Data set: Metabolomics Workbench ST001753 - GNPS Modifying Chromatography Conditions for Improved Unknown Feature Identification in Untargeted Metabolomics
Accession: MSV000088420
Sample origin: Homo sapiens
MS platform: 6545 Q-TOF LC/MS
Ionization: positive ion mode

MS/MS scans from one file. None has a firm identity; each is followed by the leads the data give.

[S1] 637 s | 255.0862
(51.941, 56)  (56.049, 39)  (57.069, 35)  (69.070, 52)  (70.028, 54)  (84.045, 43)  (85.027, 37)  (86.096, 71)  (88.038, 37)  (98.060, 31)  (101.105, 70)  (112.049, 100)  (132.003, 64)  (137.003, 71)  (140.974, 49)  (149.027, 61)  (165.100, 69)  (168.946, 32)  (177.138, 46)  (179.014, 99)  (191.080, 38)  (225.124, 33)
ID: Fragments with one fitting formula: 98.060 C5H8NO+, 88.038 C3H6NO2+, 84.045 C4H6NO+, 70.028 C3H4NO+, 69.070 C5H9+, 57.069 C4H9+, 56.049 C3H6N+.

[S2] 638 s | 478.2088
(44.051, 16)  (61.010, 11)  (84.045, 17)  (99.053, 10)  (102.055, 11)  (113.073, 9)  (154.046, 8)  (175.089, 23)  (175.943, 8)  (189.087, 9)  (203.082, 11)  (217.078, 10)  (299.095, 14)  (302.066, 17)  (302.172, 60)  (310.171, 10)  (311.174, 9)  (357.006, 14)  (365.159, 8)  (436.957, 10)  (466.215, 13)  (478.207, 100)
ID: Fragments with one fitting formula: 102.055 C4H8NO2+, 84.045 C4H6NO+, 44.051 C2H6N+.

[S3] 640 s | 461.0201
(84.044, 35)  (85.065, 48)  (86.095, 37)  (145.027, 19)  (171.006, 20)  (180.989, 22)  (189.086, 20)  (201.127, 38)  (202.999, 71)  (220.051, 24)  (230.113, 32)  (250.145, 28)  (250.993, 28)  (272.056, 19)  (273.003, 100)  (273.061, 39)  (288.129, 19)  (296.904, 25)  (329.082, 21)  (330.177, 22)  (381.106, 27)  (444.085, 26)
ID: Fragments with one fitting formula: 86.095 C5H12N+, 84.044 C4H6NO+.

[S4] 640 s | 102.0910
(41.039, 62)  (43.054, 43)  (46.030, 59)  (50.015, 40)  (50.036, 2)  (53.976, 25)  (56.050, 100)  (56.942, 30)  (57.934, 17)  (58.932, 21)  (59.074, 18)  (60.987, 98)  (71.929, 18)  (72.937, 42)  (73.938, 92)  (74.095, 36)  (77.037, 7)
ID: Losses from the precursor: CO to 74.095, C2H6O to 56.050. Fragments with one fitting formula: 74.095 C4H12N+, 56.050 C3H6N+, 43.054 C3H7+, 41.039 C3H5+.

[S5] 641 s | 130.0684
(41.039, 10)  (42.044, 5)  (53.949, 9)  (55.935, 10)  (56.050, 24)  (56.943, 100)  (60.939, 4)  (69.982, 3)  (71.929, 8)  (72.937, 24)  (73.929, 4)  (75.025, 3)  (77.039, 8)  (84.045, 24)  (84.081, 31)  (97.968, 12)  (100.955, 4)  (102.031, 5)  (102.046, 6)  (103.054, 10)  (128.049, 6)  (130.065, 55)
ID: Fragments with one fitting formula: 84.081 C5H10N+, 56.050 C3H6N+, 41.039 C3H5+.

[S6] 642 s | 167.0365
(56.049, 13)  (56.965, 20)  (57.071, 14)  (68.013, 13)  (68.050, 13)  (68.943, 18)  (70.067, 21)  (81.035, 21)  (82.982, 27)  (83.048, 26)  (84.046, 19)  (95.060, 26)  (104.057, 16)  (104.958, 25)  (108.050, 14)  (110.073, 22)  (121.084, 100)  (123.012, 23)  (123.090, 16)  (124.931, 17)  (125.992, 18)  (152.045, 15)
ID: Losses from the precursor: C3H2O3 to 81.035. Fragments with one fitting formula: 57.071 C4H9+.

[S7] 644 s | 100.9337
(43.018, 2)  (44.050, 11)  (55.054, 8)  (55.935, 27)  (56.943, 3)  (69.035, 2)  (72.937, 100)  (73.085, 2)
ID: Not annotated.

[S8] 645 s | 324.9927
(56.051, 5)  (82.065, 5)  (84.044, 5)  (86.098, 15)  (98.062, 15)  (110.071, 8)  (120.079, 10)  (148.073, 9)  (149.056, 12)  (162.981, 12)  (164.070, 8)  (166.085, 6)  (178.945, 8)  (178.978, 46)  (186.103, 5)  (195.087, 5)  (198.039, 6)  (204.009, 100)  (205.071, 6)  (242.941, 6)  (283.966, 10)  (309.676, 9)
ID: Fragments with one fitting formula: 84.044 C4H6NO+, 82.065 C5H8N+.

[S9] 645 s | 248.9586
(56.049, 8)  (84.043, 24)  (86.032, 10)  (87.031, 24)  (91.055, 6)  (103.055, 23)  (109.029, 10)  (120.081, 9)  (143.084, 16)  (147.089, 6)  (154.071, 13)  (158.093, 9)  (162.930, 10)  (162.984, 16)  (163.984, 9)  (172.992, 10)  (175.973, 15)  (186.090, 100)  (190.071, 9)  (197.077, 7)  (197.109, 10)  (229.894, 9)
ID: Unknown.

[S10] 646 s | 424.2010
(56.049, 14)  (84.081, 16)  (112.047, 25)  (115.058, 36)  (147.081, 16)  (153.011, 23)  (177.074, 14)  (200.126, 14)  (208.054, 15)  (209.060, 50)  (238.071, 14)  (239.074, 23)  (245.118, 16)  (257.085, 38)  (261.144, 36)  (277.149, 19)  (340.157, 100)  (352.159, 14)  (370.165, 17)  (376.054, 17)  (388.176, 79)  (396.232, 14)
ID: Fragments with one fitting formula: 84.081 C5H10N+, 56.049 C3H6N+.

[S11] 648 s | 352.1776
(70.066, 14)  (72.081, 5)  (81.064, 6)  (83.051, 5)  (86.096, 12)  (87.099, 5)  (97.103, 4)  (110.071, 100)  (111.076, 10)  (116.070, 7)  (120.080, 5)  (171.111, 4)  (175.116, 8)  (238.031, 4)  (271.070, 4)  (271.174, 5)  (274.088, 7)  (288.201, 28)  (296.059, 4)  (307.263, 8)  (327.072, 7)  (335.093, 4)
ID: Fragments with one fitting formula: 116.070 C5H10NO2+, 86.096 C5H12N+, 70.066 C4H8N+. Tentative formulas, best first: C15H30NO6S+ (score 0.19, explains 61%).

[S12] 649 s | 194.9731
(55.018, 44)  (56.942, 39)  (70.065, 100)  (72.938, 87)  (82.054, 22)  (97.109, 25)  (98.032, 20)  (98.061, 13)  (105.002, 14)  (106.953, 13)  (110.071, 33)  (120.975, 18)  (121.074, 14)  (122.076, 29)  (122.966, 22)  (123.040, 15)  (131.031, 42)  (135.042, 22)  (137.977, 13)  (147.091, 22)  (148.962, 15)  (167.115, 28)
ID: Not annotated.

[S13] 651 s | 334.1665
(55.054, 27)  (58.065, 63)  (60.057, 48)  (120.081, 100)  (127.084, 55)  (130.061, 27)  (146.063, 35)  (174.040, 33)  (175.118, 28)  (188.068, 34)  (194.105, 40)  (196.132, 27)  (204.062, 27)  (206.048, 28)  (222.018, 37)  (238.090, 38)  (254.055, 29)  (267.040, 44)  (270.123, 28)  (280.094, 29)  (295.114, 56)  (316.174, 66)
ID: Fragments with one fitting formula: 120.081 C8H10N+, 58.065 C3H8N+, 55.054 C4H7+.

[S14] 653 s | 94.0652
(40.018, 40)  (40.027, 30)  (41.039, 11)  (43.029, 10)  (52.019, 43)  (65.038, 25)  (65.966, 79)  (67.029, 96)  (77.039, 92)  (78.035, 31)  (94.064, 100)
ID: Ion formula C6H8N+; adduct and structure open.

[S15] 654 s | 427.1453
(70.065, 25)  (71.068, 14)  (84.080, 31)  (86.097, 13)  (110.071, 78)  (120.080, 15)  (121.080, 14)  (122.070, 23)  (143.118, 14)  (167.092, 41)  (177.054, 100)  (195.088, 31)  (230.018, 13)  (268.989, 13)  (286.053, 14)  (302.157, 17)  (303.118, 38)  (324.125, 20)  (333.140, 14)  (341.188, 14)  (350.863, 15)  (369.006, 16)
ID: Fragments with one fitting formula: 120.080 C8H10N+, 86.097 C5H12N+, 84.080 C5H10N+, 70.065 C4H8N+.
